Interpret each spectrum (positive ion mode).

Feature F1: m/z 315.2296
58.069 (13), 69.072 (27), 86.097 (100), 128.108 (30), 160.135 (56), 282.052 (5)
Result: By mass alone: 128.108 C7H14NO+, 86.097 C5H12N+. Formula: undetermined. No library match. Retention 20.5 min.

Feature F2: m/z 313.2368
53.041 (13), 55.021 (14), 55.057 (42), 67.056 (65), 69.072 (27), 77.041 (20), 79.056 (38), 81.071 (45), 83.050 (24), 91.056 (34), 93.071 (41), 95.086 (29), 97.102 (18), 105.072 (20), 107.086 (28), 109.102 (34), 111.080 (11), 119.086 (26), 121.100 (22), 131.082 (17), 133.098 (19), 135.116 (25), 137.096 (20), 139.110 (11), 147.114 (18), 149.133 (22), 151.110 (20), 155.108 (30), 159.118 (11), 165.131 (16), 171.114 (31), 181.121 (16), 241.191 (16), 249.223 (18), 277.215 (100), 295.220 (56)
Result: Ion formula C18H33O4+; adduct and structure open. Retention 20.5 min.

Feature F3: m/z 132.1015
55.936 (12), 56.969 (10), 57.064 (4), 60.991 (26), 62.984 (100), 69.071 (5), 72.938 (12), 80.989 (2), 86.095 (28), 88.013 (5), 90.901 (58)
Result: Ion formula C6H14NO2+; adduct and structure open. Some main peaks are unassigned, so the spectrum may be mixed. Retention 20.2 min.

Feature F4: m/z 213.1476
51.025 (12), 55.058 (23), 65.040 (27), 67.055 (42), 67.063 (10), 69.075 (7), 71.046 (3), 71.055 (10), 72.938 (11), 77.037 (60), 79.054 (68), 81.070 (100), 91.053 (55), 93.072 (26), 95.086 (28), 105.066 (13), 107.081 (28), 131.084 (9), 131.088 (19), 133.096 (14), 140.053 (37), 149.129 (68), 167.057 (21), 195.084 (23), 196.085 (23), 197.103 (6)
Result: Ion formula probably C12H21O3+. This spectrum alone may not be enough to confirm it. Some main peaks are unassigned, so the spectrum may be mixed. Retention 20.4 min.

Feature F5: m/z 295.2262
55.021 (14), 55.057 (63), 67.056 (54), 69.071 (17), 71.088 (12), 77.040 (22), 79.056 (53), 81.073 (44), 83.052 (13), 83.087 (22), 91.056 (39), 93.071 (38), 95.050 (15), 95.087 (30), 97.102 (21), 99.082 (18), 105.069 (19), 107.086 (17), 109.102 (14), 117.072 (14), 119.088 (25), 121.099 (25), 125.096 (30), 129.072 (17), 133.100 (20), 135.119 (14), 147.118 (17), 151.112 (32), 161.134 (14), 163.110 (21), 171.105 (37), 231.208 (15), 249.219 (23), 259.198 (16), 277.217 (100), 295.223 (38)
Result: Ion formula C18H31O3+; adduct and structure open. This scan alone may not settle the call. Some main peaks are unassigned, so the spectrum may be mixed. Retention 20.4 min.

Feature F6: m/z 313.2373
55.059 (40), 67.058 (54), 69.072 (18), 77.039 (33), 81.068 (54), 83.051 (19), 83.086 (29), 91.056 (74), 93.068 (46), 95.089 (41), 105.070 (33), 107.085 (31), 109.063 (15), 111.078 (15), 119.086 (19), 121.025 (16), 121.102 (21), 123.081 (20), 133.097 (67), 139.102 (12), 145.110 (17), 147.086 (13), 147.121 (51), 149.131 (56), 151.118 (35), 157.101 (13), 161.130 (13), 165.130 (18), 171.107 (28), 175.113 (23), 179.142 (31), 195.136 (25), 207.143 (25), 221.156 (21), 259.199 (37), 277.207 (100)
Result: Ion formula C18H33O4+; adduct and structure open. Some main peaks are unassigned, so the spectrum may be mixed. Retention 20.2 min.

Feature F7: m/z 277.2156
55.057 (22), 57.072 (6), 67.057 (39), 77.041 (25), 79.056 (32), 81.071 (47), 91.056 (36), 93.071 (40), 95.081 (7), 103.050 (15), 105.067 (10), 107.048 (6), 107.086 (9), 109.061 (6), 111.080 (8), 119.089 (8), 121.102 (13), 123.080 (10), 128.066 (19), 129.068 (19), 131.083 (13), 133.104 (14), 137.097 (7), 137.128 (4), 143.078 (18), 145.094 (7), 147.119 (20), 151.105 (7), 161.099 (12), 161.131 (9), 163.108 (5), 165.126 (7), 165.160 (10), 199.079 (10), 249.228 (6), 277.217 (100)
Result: Ion formula C18H29O2+; adduct and structure open. Retention 20.4 min.

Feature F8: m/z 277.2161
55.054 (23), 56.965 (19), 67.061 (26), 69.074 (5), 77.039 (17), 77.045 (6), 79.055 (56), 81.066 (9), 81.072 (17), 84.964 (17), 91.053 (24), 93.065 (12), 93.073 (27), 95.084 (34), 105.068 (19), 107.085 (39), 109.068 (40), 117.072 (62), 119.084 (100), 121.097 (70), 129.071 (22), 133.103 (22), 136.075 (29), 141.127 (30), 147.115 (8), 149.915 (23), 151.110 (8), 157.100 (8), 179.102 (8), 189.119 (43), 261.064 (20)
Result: Ion formula C18H29O2+; adduct and structure open. This scan alone may not settle the call. Some main peaks are unassigned, so the spectrum may be mixed. Retention 20.3 min.

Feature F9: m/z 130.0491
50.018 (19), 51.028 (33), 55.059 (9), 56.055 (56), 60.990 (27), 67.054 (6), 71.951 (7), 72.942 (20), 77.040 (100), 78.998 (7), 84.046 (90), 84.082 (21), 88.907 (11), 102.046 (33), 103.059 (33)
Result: Ion formula C5H8NO3+; adduct and structure open. Some main peaks are unassigned, so the spectrum may be mixed. Retention 20.1 min.

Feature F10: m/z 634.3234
70.066 (10), 86.097 (4), 217.130 (2), 231.112 (3), 262.305 (2), 263.139 (100, C14H19N2O3+), 372.186 (4), 376.221 (5, C15H30N5O6+), 469.247 (4), 634.316 (19)
Result: Ion formula probably C34H44N5O7+. (p = 0.62). Retention 20.1 min.

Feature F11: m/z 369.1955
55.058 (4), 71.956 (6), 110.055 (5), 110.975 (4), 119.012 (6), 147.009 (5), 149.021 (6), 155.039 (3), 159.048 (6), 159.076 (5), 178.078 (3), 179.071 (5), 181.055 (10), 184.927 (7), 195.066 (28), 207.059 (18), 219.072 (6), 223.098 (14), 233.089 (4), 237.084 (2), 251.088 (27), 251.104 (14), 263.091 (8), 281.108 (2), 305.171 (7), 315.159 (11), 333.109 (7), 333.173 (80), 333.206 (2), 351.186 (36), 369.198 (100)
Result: Mass differences fit H2O to 351.186. By mass alone: 159.076 C6H11N2O3+. Formula: undetermined. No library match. Retention 20.3 min.

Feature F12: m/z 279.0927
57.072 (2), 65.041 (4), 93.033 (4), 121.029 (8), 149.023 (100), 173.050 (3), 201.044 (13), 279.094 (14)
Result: Ion formula C18H16OP+; adduct and structure open. Some main peaks are unassigned, so the spectrum may be mixed. Retention 20.2 min.

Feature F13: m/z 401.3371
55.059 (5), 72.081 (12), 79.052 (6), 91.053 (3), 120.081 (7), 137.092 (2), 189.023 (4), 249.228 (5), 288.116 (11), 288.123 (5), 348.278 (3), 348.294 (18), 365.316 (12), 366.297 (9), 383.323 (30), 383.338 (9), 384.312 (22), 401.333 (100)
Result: Mass differences fit NH3 to 384.312, 2 H2O to 365.316. By mass alone: 120.081 C8H10N+, 72.081 C4H10N+. Formula: undetermined. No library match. Retention 20.1 min.

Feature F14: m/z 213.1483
51.027 (4), 53.040 (22), 55.058 (22), 57.040 (11), 65.043 (8), 66.050 (4), 67.056 (65), 69.071 (29), 77.039 (56, C6H5+), 79.054 (59, C6H7+), 81.070 (100, C6H9+), 91.055 (99, C7H7+), 93.070 (29, C7H9+), 95.083 (43), 133.103 (34), 140.050 (12), 159.121 (37), 195.089 (10), 211.103 (14)
Result: Ion formula probably C12H21O3+. This spectrum alone may not be enough to confirm it. (p = 0.64). Retention 20.3 min.

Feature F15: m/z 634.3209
70.066 (10, C4H8N+), 70.071 (4), 86.094 (2), 217.136 (9), 263.139 (100, C14H19N2O3+), 376.207 (3), 376.228 (10, C25H30NO2+), 634.326 (27, precursor)
Result: Ion formula probably C34H44N5O7+. (p = 0.62). Retention 20.1 min.

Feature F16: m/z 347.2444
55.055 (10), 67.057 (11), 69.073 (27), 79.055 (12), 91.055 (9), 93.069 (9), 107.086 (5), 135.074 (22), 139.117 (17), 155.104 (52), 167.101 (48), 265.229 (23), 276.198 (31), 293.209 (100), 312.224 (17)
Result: By mass alone: 91.055 C7H7+, 79.055 C6H7+, 55.055 C4H7+. Formula: undetermined. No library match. Retention 20.5 min.

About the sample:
Source given for the study: vinegar
Mass spectrometer: Agilent 5977B,  TripleTOF5600
Material: commercial vinegar
Data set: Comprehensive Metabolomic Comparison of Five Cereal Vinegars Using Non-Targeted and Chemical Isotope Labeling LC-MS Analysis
